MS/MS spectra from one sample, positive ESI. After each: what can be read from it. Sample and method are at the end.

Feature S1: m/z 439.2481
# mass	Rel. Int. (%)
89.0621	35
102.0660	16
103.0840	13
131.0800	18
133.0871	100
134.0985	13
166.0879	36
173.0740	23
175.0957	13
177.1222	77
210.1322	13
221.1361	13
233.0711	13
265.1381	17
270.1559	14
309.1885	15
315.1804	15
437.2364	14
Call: Small ions: 131.0800 C5H11N2O2+. Observed at 199 s.

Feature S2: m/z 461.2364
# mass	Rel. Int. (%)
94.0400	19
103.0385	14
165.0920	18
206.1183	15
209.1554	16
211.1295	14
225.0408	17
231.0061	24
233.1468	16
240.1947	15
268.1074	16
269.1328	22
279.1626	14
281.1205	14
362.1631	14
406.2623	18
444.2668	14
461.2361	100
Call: Small ions: 165.0920 C10H13O2+, 103.0385 C4H7O3+. Observed at 208 s.

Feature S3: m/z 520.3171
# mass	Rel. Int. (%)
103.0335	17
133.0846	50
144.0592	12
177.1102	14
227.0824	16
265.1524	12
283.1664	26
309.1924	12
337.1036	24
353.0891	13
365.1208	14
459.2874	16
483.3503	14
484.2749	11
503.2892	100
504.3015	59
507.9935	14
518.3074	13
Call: Neutral losses: NH3 to 503.2892. Formula candidates: C31H42N3O4+ 0.46; C28H46N3O4S+ 0.29. Observed at 146 s.

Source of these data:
Sample origin: Homo sapiens
Mass spectrometer: maXis
Preparation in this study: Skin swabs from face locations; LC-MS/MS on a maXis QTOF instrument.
Time: day 1, 4 hours after first use
Treatment: Colgate facial cleanser
Material: facial skin swab
Dataset: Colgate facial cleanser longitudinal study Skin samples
Keywords: Facial cleanser, skin, temporal
Accession: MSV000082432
